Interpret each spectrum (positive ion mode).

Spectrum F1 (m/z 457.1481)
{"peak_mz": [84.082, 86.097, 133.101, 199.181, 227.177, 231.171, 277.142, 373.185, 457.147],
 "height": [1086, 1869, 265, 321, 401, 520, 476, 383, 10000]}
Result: Fragments with one fitting formula: 86.097 C5H12N+, 84.082 C5H10N+. Often a marker: 86.097 (leucine or isoleucine immonium), 84.082 (lysine or pipecolate immonium); isomers are possible. No confident formula. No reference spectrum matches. RT 685 s.

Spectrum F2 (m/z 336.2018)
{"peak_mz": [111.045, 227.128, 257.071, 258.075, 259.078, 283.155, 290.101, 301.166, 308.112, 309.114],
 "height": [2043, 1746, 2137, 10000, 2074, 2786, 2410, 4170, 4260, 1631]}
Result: Best ion formula, uncertain: C15H30NO7+. The call may need more than this one scan. Some main peaks are unassigned, so the spectrum may be mixed. RT 679 s.

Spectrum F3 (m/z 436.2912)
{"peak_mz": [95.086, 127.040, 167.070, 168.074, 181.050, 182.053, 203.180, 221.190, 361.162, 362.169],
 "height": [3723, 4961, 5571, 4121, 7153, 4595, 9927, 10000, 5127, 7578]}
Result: C21H42NO8+; most likely C21H38O8 as [M+NH4]+. No structure assigned. This scan alone may not settle the call. RT 681 s.
Peaks: 95.086 = C7H11+ | 127.040 = C6H7O3+ | 167.070 = C9H11O3+ | 181.050 = C9H9O4+ | 203.180 = C15H23+ | 221.190 = C15H25O+

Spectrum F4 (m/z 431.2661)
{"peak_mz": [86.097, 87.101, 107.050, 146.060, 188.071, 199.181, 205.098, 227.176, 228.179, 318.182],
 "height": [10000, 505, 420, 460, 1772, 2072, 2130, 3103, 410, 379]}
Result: C23H35N4O4+; most likely C23H34N4O4 as [M+H]+. No structure assigned. Class: Polypeptides. RT 684 s.
Ranked candidates for C23H34N4O4 [M+H]+: CC(C)CC(N)C(=O)NC(CC(C)C)C(=O)NC(Cc1c[nH]c2ccccc12)C(=O)O (17%) | CCC(C)C(N)C(=O)NC(CC(C)C)C(=O)NC(Cc1c[nH]c2ccccc12)C(=O)O (12%) | CCC(C)C(NC(=O)C(N)CC(C)C)C(=O)NC(Cc1c[nH]c2ccccc12)C(=O)O (10%) | CCC(C)C(N)C(=O)NC(C(=O)NC(Cc1c[nH]c2ccccc12)C(=O)O)C(C)CC (8%) | none of these (53%)
Peaks: 86.097 = C5H12N+ | 107.050 = C7H7O+ | 146.060 = C9H8NO+ | 188.071 = C11H10NO2+ | 199.181 = C11H23N2O+ | 205.098 = C11H13N2O2+ | 227.176 = C12H23N2O2+

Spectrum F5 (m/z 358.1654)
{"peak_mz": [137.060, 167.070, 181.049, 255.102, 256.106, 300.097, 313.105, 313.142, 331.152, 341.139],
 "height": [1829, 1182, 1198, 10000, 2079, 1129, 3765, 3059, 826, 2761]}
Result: Best ion formula, uncertain: C20H24NO5+. RT 681 s.

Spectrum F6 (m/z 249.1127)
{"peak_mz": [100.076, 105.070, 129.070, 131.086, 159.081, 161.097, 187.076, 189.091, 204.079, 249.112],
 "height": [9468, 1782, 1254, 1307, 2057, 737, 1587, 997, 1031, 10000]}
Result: The ion is C14H17O4+. RT 684 s.
Peaks: 105.070 = C8H9+ | 129.070 = C10H9+ | 131.086 = C10H11+ | 159.081 = C11H11O+ | 161.097 = C11H13O+ | 187.076 = C12H11O2+ | 189.091 = C12H13O2+ | 204.079 = C12H12O3+• | 249.112 = C14H17O4+ (precursor)

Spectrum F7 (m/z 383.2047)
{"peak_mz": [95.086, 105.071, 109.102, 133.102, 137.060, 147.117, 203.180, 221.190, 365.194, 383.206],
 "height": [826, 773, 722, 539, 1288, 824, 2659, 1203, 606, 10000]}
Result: Losses from the precursor: H2O to 365.194. Fragments with one fitting formula: 147.117 C11H15+, 133.102 C10H13+, 109.102 C8H13+, 105.071 C8H9+, 95.086 C7H11+. No confident formula. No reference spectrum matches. RT 679 s.

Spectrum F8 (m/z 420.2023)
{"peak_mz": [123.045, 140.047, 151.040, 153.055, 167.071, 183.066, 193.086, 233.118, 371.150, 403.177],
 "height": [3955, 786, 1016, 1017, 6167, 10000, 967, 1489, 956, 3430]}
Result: C22H30NO7+; most likely C22H26O7 as [M+NH4]+. No structure assigned. RT 682 s.
Peaks: 123.045 = C7H7O2+ | 151.040 = C8H7O3+ | 153.055 = C8H9O3+ | 167.071 = C9H11O3+ | 183.066 = C9H11O4+ | 193.086 = C11H13O3+ | 233.118 = C14H17O3+ | 371.150 = C21H23O6+ | 403.177 = C22H27O7+

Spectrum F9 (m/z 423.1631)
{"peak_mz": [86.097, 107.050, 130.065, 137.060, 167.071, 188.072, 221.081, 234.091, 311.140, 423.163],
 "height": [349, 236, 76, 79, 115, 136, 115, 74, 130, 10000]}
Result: Fragments with one fitting formula: 130.065 C9H8N+, 107.050 C7H7O+, 86.097 C5H12N+. Often a marker: 130.065 (indole methylene), 86.097 (leucine or isoleucine immonium); isomers are possible. No confident formula. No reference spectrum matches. RT 680 s.

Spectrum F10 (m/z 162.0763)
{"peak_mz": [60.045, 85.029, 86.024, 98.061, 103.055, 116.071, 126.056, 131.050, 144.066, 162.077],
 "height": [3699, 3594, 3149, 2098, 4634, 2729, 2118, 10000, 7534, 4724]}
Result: The ion is C6H12NO4+. RT 680 s.
Ranked candidates: 2-amino-3,4,5,6-tetrahydroxyhexanal, NC(C=O)C(O)C(O)C(O)CO as [M+H-H2O]+ (11%) | Glucosamine, NC1C(O)OC(CO)C(O)C1O as [M+H-H2O]+ (5%) | 3-amino-2,3-dideoxy-scyllo-inosose, NC1CC(=O)C(O)C(O)C1O as [M+H]+ (3%) | none of these (81%)
Peaks: 60.045 = C2H6NO+ | 85.029 = C4H5O2+ | 86.024 = C3H4NO2+ | 98.061 = C5H8NO+ | 116.071 = C5H10NO2+ | 126.056 = C6H8NO2+ | 144.066 = C6H10NO3+ | 162.077 = C6H12NO4+ (precursor)

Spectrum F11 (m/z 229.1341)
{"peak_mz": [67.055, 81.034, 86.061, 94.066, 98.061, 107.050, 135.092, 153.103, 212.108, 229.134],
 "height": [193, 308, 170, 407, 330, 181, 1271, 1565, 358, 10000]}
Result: [M+H]+ of C14H16N2O; best candidate, uncertain: Bacillipyrazine A, Cc1nc(C)c(Cc2ccc(O)cc2)nc1C. RT 683 s.
Ranked candidates for C14H16N2O [M+H]+: Bacillipyrazine A, Cc1nc(C)c(Cc2ccc(O)cc2)nc1C (67%) | none of these (33%)
Peaks: 67.055 = C5H7+ | 81.034 = C5H5O+ | 86.061 = C4H8NO+ | 94.066 = C6H8N+ | 98.061 = C5H8NO+ | 107.050 = C7H7O+ | 135.092 = C8H11N2+ | 153.103 = C8H13N2O+ | 212.108 = C14H14NO+ | 229.134 = C14H17N2O+ (precursor)

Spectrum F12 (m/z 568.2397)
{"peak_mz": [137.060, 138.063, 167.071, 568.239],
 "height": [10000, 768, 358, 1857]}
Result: Best ion formula, uncertain: C27H38NO12+. RT 687 s.
Peaks: 137.060 = C8H9O2+ | 568.239 = C27H38NO12+ (precursor)

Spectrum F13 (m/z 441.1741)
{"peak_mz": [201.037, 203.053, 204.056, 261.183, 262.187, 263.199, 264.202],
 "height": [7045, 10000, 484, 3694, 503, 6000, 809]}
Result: C19H30NaO10+; most likely C19H30O10 as [M+Na]+. No structure assigned. This scan alone may not settle the call. RT 685 s.
Peaks: 201.037 = C6H10NaO6+ | 203.053 = C6H12NaO6+ | 261.183 = C15H26NaO2+ | 263.199 = C15H28NaO2+

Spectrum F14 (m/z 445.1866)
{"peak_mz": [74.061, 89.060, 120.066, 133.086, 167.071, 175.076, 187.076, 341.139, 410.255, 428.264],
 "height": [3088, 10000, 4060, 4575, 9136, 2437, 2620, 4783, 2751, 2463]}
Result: Fragments with one fitting formula: 133.086 C6H13O3+, 120.066 C4H10NO3+, 89.060 C4H9O2+, 74.061 C3H8NO+. Often a marker: 133.086 (polyethylene glycol unit), 89.060 (polyethylene glycol unit); isomers are possible. No confident formula. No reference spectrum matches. RT 683 s.

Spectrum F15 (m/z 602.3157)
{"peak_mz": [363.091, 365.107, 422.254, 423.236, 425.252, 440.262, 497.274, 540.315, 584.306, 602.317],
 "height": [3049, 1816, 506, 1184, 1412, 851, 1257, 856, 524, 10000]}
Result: Losses from the precursor: H2O to 584.306, C6H12O6 to 422.254. No confident formula. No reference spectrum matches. RT 679 s.

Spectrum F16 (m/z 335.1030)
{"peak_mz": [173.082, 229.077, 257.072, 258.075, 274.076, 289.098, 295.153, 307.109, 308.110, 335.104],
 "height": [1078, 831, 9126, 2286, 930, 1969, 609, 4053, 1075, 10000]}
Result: [M+H]+ of C19H14N2O4; best candidate, uncertain: COc1cc(-c2nc(C(=O)O)cc3c2[nH]c2ccccc23)ccc1O. Class: Harmala alkaloids. RT 682 s.
Ranked candidates for C19H14N2O4 [M+H]+: COc1cc(-c2nc(C(=O)O)cc3c2[nH]c2ccccc23)ccc1O (60%) | none of these (40%)
Peaks: 229.077 = C16H9N2+ | 257.072 = C17H9N2O+ | 274.076 = C17H10N2O2+• | 289.098 = C18H13N2O2+ | 307.109 = C18H15N2O3+ | 335.104 = C19H15N2O4+ (precursor)

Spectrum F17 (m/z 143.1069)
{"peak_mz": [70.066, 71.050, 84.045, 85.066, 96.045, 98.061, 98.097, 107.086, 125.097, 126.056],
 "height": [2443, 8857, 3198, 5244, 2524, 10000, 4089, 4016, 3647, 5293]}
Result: Losses from the precursor: H2O to 125.097, 2 H2O to 107.086. Fragments with one fitting formula: 125.097 C8H13O+, 98.097 C6H12N+, 98.061 C5H8NO+, 85.066 C5H9O+, 84.045 C4H6NO+, 71.050 C4H7O+, 70.066 C4H8N+. Often a marker: 84.045 (glutamate or glutamine fragment), 70.066 (proline immonium); isomers are possible. No confident formula. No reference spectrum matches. RT 687 s.

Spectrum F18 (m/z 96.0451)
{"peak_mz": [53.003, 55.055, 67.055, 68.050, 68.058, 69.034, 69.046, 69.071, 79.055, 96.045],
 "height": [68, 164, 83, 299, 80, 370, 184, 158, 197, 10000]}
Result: Best ion formula, uncertain: C5H6NO+. RT 686 s.

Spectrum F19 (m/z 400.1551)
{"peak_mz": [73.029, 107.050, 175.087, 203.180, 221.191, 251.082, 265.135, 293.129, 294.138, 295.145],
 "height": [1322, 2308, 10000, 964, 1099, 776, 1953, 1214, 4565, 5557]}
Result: Fragments with one fitting formula: 107.050 C7H7O+, 73.029 C3H5O2+. No confident formula. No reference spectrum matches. RT 679 s.

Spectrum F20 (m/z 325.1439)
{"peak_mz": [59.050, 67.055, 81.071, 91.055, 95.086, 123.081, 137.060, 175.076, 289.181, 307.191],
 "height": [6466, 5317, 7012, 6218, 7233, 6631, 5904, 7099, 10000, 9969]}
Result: Fragments with one fitting formula: 137.060 C8H9O2+, 123.081 C8H11O+, 95.086 C7H11+, 91.055 C7H7+, 81.071 C6H9+, 59.050 C3H7O+. Often a marker: 91.055 (benzyl or tropylium); isomers are possible. No confident formula. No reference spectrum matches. RT 683 s.

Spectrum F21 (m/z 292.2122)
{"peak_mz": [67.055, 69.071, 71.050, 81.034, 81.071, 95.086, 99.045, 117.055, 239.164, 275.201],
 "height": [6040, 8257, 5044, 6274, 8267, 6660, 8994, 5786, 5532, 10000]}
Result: The ion is C14H30NO5+. This scan alone may not settle the call. RT 681 s.
Peaks: 67.055 = C5H7+ | 69.071 = C5H9+ | 71.050 = C4H7O+ | 81.034 = C5H5O+ | 81.071 = C6H9+ | 95.086 = C7H11+ | 99.045 = C5H7O2+ | 117.055 = C5H9O3+

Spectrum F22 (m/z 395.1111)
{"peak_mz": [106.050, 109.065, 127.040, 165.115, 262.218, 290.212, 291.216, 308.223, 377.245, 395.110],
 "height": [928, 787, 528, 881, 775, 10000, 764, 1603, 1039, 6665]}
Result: Fragments with one fitting formula: 127.040 C6H7O3+, 109.065 C7H9O+, 106.050 C3H8NO3+. No confident formula. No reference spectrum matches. RT 688 s.

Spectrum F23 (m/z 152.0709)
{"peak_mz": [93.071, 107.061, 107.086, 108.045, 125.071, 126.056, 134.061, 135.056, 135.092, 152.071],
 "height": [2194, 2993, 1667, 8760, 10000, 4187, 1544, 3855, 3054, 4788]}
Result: The ion is C8H10NO2+. RT 679 s.

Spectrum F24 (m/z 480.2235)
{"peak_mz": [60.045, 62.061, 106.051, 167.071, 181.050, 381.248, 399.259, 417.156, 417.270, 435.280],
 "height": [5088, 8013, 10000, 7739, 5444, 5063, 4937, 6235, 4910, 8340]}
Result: Best ion formula, uncertain: C24H34NO9+. This scan alone may not settle the call. RT 689 s.
Peaks: 167.071 = C9H11O3+ | 181.050 = C9H9O4+ | 417.156 = C22H25O8+

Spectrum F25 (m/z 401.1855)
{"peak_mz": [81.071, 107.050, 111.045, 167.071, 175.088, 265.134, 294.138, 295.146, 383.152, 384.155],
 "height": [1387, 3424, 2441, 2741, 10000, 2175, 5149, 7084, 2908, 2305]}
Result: Fragments with one fitting formula: 111.045 C6H7O2+, 107.050 C7H7O+, 81.071 C6H9+. No confident formula. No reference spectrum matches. RT 682 s.

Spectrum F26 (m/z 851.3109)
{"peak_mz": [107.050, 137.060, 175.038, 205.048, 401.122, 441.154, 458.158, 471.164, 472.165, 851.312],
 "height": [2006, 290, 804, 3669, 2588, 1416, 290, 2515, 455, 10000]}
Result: Best ion formula, uncertain: C42H52NaO17+. RT 685 s.
Peaks: 107.050 = C7H7O+ | 137.060 = C8H9O2+ | 175.038 = C8H8NaO3+ | 205.048 = C9H10NaO4+ | 401.122 = C19H22NaO8+ | 441.154 = C22H26NaO8+ | 471.164 = C23H28NaO9+ | 851.312 = C42H52NaO17+ (precursor)

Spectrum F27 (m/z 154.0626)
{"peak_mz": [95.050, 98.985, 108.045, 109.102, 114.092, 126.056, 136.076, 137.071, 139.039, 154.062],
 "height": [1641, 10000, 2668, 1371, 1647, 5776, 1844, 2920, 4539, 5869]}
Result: Fragments with one fitting formula: 139.039 C7H7O3+, 126.056 C6H8NO2+, 108.045 C6H6NO+, 95.050 C6H7O+. No confident formula. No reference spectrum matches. RT 688 s.

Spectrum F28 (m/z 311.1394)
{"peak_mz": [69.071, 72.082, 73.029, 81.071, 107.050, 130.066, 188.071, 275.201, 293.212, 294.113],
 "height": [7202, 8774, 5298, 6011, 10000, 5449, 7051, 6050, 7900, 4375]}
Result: Losses from the precursor: NH3 to 294.113. Fragments with one fitting formula: 130.066 C9H8N+, 107.050 C7H7O+, 81.071 C6H9+, 73.029 C3H5O2+, 72.082 C4H10N+, 69.071 C5H9+. Often a marker: 130.066 (indole methylene); isomers are possible. No confident formula. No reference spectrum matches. RT 680 s.

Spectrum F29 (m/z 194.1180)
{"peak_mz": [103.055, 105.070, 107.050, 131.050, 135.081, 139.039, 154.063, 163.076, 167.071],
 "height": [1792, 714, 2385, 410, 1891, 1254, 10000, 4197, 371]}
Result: The ion is C11H16NO2+. Some main peaks are unassigned, so the spectrum may be mixed. RT 686 s.

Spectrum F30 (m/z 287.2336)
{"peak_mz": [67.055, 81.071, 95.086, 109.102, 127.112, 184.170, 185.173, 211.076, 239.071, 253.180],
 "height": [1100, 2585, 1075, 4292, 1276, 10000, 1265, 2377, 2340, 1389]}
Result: C15H31N2O3+; most likely C15H30N2O3 as [M+H]+. No structure assigned. RT 686 s.
Ranked candidates for C15H30N2O3 [M+H]+: carboxymethyl-dimethyl-[3-(octanoylamino)propyl]azanium, CCCCCCCC(=O)NCCC[N+](C)(C)CC(=O)[O-] (14%) | none of these (86%)
Peaks: 67.055 = C5H7+ | 81.071 = C6H9+ | 95.086 = C7H11+ | 109.102 = C8H13+ | 127.112 = C8H15O+ | 184.170 = C11H22NO+

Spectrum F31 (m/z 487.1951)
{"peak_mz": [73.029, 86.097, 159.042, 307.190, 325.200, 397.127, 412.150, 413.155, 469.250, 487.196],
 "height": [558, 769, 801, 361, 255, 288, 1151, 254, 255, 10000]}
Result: Fragments with one fitting formula: 86.097 C5H12N+, 73.029 C3H5O2+. Often a marker: 86.097 (leucine or isoleucine immonium); isomers are possible. No confident formula. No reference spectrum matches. RT 684 s.

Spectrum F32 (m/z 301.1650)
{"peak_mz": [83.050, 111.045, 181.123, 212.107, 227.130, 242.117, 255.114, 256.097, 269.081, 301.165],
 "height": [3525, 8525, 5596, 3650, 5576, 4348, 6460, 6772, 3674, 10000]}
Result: Fragments with one fitting formula: 111.045 C6H7O2+, 83.050 C5H7O+. No confident formula. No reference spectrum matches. RT 680 s.

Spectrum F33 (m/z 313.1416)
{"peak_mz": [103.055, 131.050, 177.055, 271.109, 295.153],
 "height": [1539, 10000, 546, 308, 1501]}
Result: C17H22NaO4+; most likely C17H22O4 as [M+Na]+. No structure assigned. RT 682 s.
Peaks: 103.055 = C8H7+ | 131.050 = C9H7O+ | 177.055 = C10H9O3+

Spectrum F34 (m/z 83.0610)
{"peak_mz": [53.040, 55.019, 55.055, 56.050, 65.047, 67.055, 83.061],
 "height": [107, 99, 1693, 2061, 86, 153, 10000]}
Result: Best ion formula, uncertain: C4H7N2+. RT 681 s.
Ranked candidates for C4H6N2 [M+H]+: Fomepizole, Cc1cn[nH]c1 (9%) | 4-methylimidazole, Cc1cnc[nH]1 (7%) | 1-Methylimidazole, Cn1ccnc1 (5%) | 2-Methylimidazole, Cc1ncc[nH]1 (4%) | none of these (75%)
Peaks: 56.050 = C3H6N+ | 83.061 = C4H7N2+ (precursor)

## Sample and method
Sample origin: Cyrtopodium glutiniferum
Instrument: Q Exactive Plus
Preparation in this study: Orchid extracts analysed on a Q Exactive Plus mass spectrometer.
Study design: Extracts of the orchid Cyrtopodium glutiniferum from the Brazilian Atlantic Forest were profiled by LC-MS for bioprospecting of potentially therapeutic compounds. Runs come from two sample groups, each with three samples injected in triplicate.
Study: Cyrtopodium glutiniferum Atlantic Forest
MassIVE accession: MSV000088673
